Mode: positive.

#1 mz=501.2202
strong (>30%): 259.0930 [C10H15N2O6+] 197.1288 [C10H17N2O2+] 102.0551 [C4H8NO2+] 241.0823 [C10H13N2O5+] 148.0607 [C5H10NO4+] 225.1237 [C11H17N2O3+] 130.0501 [C5H8NO3+]
medium (5-30%): 129.1024 [C6H13N2O+] 213.0872 [C9H13N2O4+] 354.1665 [C16H24N3O6+] 277.1034 [C10H17N2O7+] 326.1721 [C15H24N3O5+] 198.1323 129.0659 [C5H9N2O2+] 260.0968 110.0715 [C5H8N3+]
weak (<5%): 501.2203 [C21H33N4O10+ precursor] 195.0765 [C9H11N2O3+] 242.0858 483.2561 455.2506 223.0719 136.0759 229.1554 141.0661 175.1192 267.1343 243.1343 133.0609 226.1276 103.0585 120.0809 413.2404 173.0924 283.1448 116.0708
Best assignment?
Ion C21H33N4O10+, likely [M+H]+ of C21H32N4O10; structure open. Class: Polypeptides. Eluted at 2.1 min.
Candidates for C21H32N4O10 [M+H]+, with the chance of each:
- 0.08 CC(C)CC(NC(=O)C1CCC(=O)N1)C(=O)NC(CCC(=O)O)C(=O)NC(CCC(=O)O)C(=O)O (in silico)
- 0.07 CCC(C)C(NC(=O)C1CCC(=O)N1)C(=O)NC(CCC(=O)O)C(=O)NC(CCC(=O)O)C(=O)O (in silico)
- 0.85 other

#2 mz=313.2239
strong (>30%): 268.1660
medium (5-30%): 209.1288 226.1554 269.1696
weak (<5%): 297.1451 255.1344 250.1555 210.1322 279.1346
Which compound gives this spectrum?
Losses from the precursor: C2H7N to 268.1660. Ranked ion formulas (unconfirmed): C15H29N4O3+ 0.60. Top candidate: [M+H]+ of C15H28N4O3. If C15H29N4O3+: peaks explained: 268.1660 C13H22N3O3+, 226.1554 C11H20N3O2+, 209.1288 C11H17N2O2+. Eluted at 1.2 min.

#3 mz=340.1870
strong (>30%): 181.0975 [C9H13N2O2+] 209.0925 [C10H13N2O3+] 132.1021 [C6H14NO2+] 136.0760 [C8H10NO+]
medium (5-30%): 182.0815 [C9H12NO3+] 165.0550 [C9H9O3+] 104.0530 229.1551 [C11H21N2O3+] 182.1007
weak (<5%): 120.0810 [C8H10N+] 210.0961 323.1064 322.1763 166.0865 133.1054 176.0380 277.1188 160.0432 167.1545 129.1025 147.0440 159.0590 123.0443 119.0494 231.1132 340.1884 [C16H26N3O5+ precursor] 259.1083 223.1446 130.0502 130.0865 195.1497
Best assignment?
Ion C16H26N3O5+, likely [M+H]+ of C16H25N3O5; structure open. Eluted at 2.3 min.
Candidates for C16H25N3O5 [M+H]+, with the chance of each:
- 0.07 CCC(C)C(NC(=O)C1CCCN1C(=O)C1CCC(=O)N1)C(=O)O (in silico)
- 0.04 CC(C)CC(NC(=O)C1CCCN1C(=O)C1CCC(=O)N1)C(=O)O (in silico)
- 0.89 other

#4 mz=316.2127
strong (>30%): 316.2124 [C16H30NO5+ precursor] 216.1234 [C10H18NO4+]
medium (5-30%): 176.0920 [C7H14NO4+] 203.1142 159.0655 [C7H11O4+] 247.9983
weak (<5%): 217.1270 271.0139 148.0606 204.0085 142.0864 260.1493 229.9879 184.1698 130.0499 298.1483 256.1375 214.0171 123.1170 102.0550 157.0977 270.1814 102.0914 116.0706 229.1558 129.1026 199.1809 270.0289 123.0805 185.1035 299.1500 271.1295 299.0700 154.0477 233.0335
Annotation?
Tentatively COC(=O)CCC(=O)OCCN1C(C)(C)CC(O)CC1(C)C (C16H29NO5, [M+H]+). Eluted at 1.3 min.
Candidates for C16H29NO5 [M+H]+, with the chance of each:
- 0.61 COC(=O)CCC(=O)OCCN1C(C)(C)CC(O)CC1(C)C
- 0.06 C=C(CC(=O)OC)OOCCN1C(C)(C)CC(O)CC1(C)C
- 0.03 COC(=O)CCC(=O)OCCN1C(C)(C)CCC(O)C1(C)C
- 0.30 other

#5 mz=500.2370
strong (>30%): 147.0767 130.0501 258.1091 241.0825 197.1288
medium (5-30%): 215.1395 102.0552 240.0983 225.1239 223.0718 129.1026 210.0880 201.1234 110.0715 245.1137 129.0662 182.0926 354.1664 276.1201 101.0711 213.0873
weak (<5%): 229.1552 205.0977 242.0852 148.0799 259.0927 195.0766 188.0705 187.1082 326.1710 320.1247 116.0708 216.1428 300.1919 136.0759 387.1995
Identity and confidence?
Small ions: 130.0501 C5H8NO3+, 129.1026 C6H13N2O+, 102.0552 C4H8NO2+, 101.0711 C4H9N2O+. Eluted at 1.8 min.

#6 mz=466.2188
strong (>30%): 382.1768 [C21H24N3O4+] 430.1979 [C22H28N3O6+]
medium (5-30%): 412.1877 [C22H26N3O5+] 394.1770 [C22H24N3O4+] 205.0976 [C11H13N2O2+] 110.0715 [C5H8N3+] 304.1662 [C16H22N3O3+] 283.1083 383.1806 129.1025 [C6H13N2O+] 216.1235 [C10H18NO4+] 182.1180 [C10H16NO2+] 225.1239 [C11H17N2O3+] 150.0917 [C9H12NO+] 120.0810 [C8H10N+] 188.0710 [C11H10NO2+] 448.2085 [C22H30N3O7+] 431.2006
weak (<5%): 331.1288 [C17H19N2O5+] 334.1530 136.0759 [C8H10NO+] 180.1022 210.0915 187.0633 413.1907 156.0770 313.1186 336.1708 130.0654 384.1931 182.0816 306.1570 198.1125 366.1809 376.1656 171.1132
What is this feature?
Ion C22H32N3O8+, likely [M+H]+ of C22H31N3O8; structure open. Eluted at 2.1 min.

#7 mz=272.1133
strong (>30%): 272.1134 [C12H18NO6+ precursor] 218.0816 [C12H12NO3+] 150.0553 [C8H8NO2+] 132.0446 [C8H6NO+] 254.1028 [C12H16NO5+]
medium (5-30%): 236.0922 [C12H14NO4+] 120.0446 [C7H6NO+] 138.0552 [C7H8NO2+] 200.0709 [C12H10NO2+] 117.0548 [C5H9O3+] 122.0603 [C7H8NO+] 172.0761 [C11H10NO+] 118.0653 [C8H8N+] 134.0603 [C8H8NO+]
weak (<5%): 219.0850 146.0603 [C9H8NO+] 158.0605 190.0865 151.0586 210.1130 255.1149 123.0807 119.0340 128.1071 176.0708 130.0653 133.1014 133.0485 115.0392 180.0659 237.0954 129.1024 111.0806 123.1171 121.1016 101.0598
Annotation?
Tentatively O=C(O)c1ccccc1NCC(O)C(O)C(O)CO (C12H17NO6, [M+H]+). Class: Benzene and substituted derivatives. Eluted at 2.0 min.
Candidates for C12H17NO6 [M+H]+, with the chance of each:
- 0.69 O=C(O)c1ccccc1NCC(O)C(O)C(O)CO
- 0.31 other

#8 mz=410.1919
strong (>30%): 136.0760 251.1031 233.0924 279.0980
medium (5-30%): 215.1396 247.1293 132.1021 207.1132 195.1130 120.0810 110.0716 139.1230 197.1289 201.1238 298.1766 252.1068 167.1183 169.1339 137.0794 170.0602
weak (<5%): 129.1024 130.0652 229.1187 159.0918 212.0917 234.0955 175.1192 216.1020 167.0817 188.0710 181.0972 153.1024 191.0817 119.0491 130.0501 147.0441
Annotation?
Losses from the precursor: C8H13NO5 to 207.1132. Small ions: 169.1339 C9H17N2O+, 167.1183 C9H15N2O+, 139.1230 C8H15N2+, 136.0760 C8H10NO+, 132.1021 C6H14NO2+, 120.0810 C8H10N+. Possible markers: 136.0760 (tyrosine immonium). Ranked ion formulas (unconfirmed): C19H28N3O7+ 0.35. Eluted at 2.3 min.

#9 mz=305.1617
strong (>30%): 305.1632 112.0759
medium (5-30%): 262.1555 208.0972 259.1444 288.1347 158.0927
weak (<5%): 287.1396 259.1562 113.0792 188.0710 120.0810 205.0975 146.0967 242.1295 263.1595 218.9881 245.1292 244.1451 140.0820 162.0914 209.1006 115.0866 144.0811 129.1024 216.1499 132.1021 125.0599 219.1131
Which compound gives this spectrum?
Losses from the precursor: HNCO to 262.1555. Ranked ion formulas (unconfirmed): C15H21N4O3+ 0.79; C18H22N2NaO+ 0.09. Top candidate: [M+H]+ of C15H20N4O3. If C15H21N4O3+: peaks explained: 288.1347 C15H18N3O3+, 262.1555 C14H20N3O2+, 259.1562 C14H19N4O+, 208.0972 C11H14NO3+, 158.0927 C6H12N3O2+, 112.0759 C6H10NO+. Eluted at 2.0 min.

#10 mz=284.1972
strong (>30%): 225.1599 [C12H21N2O2+] 284.1970 [C14H26N3O3+ precursor] 242.1864 [C12H24N3O2+]
medium (5-30%): 267.1129 165.0377 164.0343 224.1759 [C12H22N3O+] 126.0914 [C7H12NO+] 226.1634 243.1901 197.1649 [C11H21N2O+] 266.1865 [C14H24N3O2+]
weak (<5%): 136.0394 [C7H6NO2+] 249.1023 137.0427 256.2021 112.0757 238.0908 102.0550 207.1492 169.0972 183.0483 141.1023 268.1165 182.0449 129.1022 237.1023 154.0499 266.0858
Which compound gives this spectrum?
Ion C14H26N3O3+, likely [M+H]+ of C14H25N3O3; structure open. Eluted at 2.3 min.
Candidates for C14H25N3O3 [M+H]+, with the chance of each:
- 0.13 CC(=O)NCCCCC1NC(=O)C(CC(C)C)NC1=O (in silico)
- 0.87 other

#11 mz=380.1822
strong (>30%): 166.0866 [C9H12NO2+] 128.0708 [C6H10NO2+] 215.1031 [C9H15N2O4+] 187.1080 [C8H15N2O3+] 120.0810 [C8H10N+] 201.0316 281.1136 [C13H17N2O5+] 169.0975 [C8H13N2O2+] 205.1010 [C16H13+] 249.0907 [C17H13O2+] 317.1534 136.0621
medium (5-30%): 235.1080 [C12H15N2O3+] 149.0746 380.1799 [C18H26N3O6+ precursor] 162.0222 246.0763 [C13H12NO4+] 263.1028 [C13H15N2O4+] 318.1572 129.1025 [C6H13N2O+] 110.0714 [C5H8N3+] 129.0740 143.1182 [C7H15N2O+] 204.1252 132.0482 250.0934 206.1050 250.1072 [C13H16NO4+] 221.0927 [C11H13N2O3+] 130.0499 [C5H8NO3+] 158.0452 [C6H8NO4+] 282.1170 251.1015 [C12H15N2O4+] 202.0348 167.0899 132.1020 [C6H14NO2+]
Best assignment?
[M+H]+ of C18H25N3O6; a weak lead is Val-Asp-Phe, CC(C)C(N)C(=O)NC(CC(=O)O)C(=O)NC(Cc1ccccc1)C(=O)O or something close to it. Class: Polypeptides. Eluted at 2.3 min.
Candidates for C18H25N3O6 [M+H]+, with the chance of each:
- 0.63 Val-Asp-Phe, CC(C)C(N)C(=O)NC(CC(=O)O)C(=O)NC(Cc1ccccc1)C(=O)O
- 0.37 other

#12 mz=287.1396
strong (>30%): 269.1289 [C16H17N2O2+] 287.1394 [C16H19N2O3+ precursor]
medium (5-30%): 174.0876 227.1395 270.1324
weak (<5%): 156.0771 251.1180 209.1076 244.0972 128.0819 241.1338 181.1339 128.0709
Best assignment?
Tentative composition C16H19N2O3+. Eluted at 2.2 min.
Candidates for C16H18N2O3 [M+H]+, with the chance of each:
- 0.12 OCC(O)C(O)CCc1nccc2c1[nH]c1ccccc12 (in silico)
- 0.05 Epiisopiloturine, Cn1cnc(CC2COC(=O)C2C(O)c2ccccc2)c1
- 0.04 Pilosine, Cn1cncc1CC1COC(=O)C1C(O)c1ccccc1
- 0.79 other

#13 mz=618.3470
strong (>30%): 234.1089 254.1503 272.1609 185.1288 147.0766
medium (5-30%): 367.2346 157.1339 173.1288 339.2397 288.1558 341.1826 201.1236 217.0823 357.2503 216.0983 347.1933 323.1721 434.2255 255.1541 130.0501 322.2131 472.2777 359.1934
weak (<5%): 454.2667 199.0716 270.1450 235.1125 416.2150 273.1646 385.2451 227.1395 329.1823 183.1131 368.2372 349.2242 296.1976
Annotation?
Small ions: 157.1339 C8H17N2O+, 147.0766 C5H11N2O3+, 130.0501 C5H8NO3+. Eluted at 2.0 min.

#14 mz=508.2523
strong (>30%): 508.2522 [C22H34N7O7+ precursor] 110.0715 [C5H8N3+] 227.1142 [C9H15N4O3+] 391.2095 [C18H27N6O4+] 419.2045 [C19H27N6O5+]
medium (5-30%): 120.0810 [C8H10N+] 209.1036 [C9H13N4O2+] 437.2148 [C19H29N6O6+] 490.2415 [C22H32N7O6+] 392.2127 420.2073
weak (<5%): 228.1179 156.0770 [C6H10N3O2+] 129.1024 [C6H13N2O+] 134.0448 [C4H8NO4+] 223.1557 [C11H19N4O+] 166.0864 [C9H12NO2+] 373.1993 138.0663 130.0501 401.1941 126.0551 159.0920 111.0747 191.0663 462.2462 438.2184 166.0614 302.0257 251.1509 340.1984 234.1239 254.1500 378.1422 219.1495 121.0842
Best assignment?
Ion C22H34N7O7+, likely [M+H]+ of C22H33N7O7; structure open. Class: Polypeptides. Eluted at 1.7 min.
Candidates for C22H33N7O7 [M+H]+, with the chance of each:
- 0.12 CC(C)CC(NC(=O)CNC(=O)C1CCC(=O)N1)C(=O)NC(Cc1cnc[nH]1)C(=O)NC(C)C(=O)O (in silico)
- 0.07 CCC(C)C(NC(=O)CNC(=O)C1CCC(=O)N1)C(=O)NC(Cc1cnc[nH]1)C(=O)NC(C)C(=O)O (in silico)
- 0.81 other

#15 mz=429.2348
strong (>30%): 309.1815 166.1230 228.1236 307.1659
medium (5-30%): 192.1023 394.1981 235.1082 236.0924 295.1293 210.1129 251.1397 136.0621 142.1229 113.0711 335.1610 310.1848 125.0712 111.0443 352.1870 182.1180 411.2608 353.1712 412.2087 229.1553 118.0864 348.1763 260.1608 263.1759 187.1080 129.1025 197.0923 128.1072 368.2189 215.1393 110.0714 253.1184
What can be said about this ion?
Losses from the precursor: H2O + NH3 to 394.1981. Ranked ion formulas (unconfirmed): C19H33N4O7+ 0.78. Top candidate: [M+H]+ of C19H32N4O7. If C19H33N4O7+: fragments: 412.2087 C19H30N3O7+, 394.1981 C19H28N3O6+, 368.2189 C18H30N3O5+, 353.1712 C17H25N2O6+, 352.1870 C17H26N3O5+, 348.1763 C14H26N3O7+, 335.1610 C17H23N2O5+, 309.1815 C16H25N2O4+, 307.1659 C16H23N2O4+, 295.1293 C14H19N2O5+, 263.1759 C15H23N2O2+, 260.1608 C11H22N3O4+, 253.1184 C12H17N2O4+, 251.1397 C13H19N2O3+, 236.0924 C12H14NO4+, 235.1082 C12H15N2O3+, 229.1553 C11H21N2O3+, 228.1236 C11H18NO4+, 215.1393 C10H19N2O3+, 210.1129 C11H16NO3+, 197.0923 C9H13N2O3+, 192.1023 C11H14NO2+, 187.1080 C8H15N2O3+, 182.1180 C10H16NO2+, 166.1230 C10H16NO+, 142.1229 C8H16NO+, 129.1025 C6H13N2O+, 128.1072 C7H14NO+, 125.0712 C6H9N2O+, 118.0864 C5H12NO2+, 113.0711 C5H9N2O+, 111.0443 C6H7O2+, 110.0714 C5H8N3+. Eluted at 2.3 min.

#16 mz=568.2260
strong (>30%): 187.0716 [C7H11N2O4+] 217.0823 [C8H13N2O5+] 159.0767 [C6H11N2O3+] 166.0865 [C9H12NO2+]
medium (5-30%): 281.1138 [C13H17N2O5+] 189.0873 [C7H13N2O4+] 120.0810 [C8H10N+] 141.0660 [C6H9N2O2+] 288.1192 [C11H18N3O6+] 199.0715 [C8H11N2O4+] 270.1091 [C11H16N3O5+] 323.1966 [C17H27N2O4+] 205.0976 [C11H13N2O2+] 171.0769 [C7H11N2O3+] 385.1364 [C15H21N4O8+] 136.0760 [C8H10NO+] 203.1028 [C8H15N2O4+] 129.1023 [C6H13N2O+] 364.1511 [C17H22N3O6+] 382.1610 [C17H24N3O7+] 263.1032 [C13H15N2O4+] 403.1462 [C15H23N4O9+] 169.0609 [C7H9N2O3+] 188.0708 [C11H10NO2+] 213.0874 [C9H13N2O4+] 175.1078 [C7H15N2O3+] 110.0714 [C5H8N3+] 173.0921 [C7H13N2O3+] 550.2143 [C24H32N5O10+] 353.2080 [C18H29N2O5+] 243.0975 [C10H15N2O5+] 310.1035 [C13H16N3O6+] 371.2176 [C18H31N2O6+] 147.0766 [C5H11N2O3+] 186.1239 [C8H16N3O2+] 130.0500 [C5H8NO3+]
Annotation?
Tentative composition C24H34N5O11+. Eluted at 1.9 min.
Candidates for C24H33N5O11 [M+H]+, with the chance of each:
- 0.08 CC(NC(=O)C(Cc1ccc(O)cc1)NC(=O)C(CCC(=O)O)NC(=O)C(C)NC(=O)C(N)CC(=O)O)C(=O)O
- 0.05 CC(N)C(=O)NC(CO)C(=O)NC(CCC(=O)O)C(=O)NC(CC(=O)O)C(=O)NC(Cc1ccccc1)C(=O)O (in silico)
- 0.87 other

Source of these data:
Organism or sample type: Streptomyces sp.
Instrument: Q Exactive
Method: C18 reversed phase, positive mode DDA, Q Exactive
Time: 14 days
Medium: ISP-2 agar
Material: culture extract
Extract: methanol
Dataset: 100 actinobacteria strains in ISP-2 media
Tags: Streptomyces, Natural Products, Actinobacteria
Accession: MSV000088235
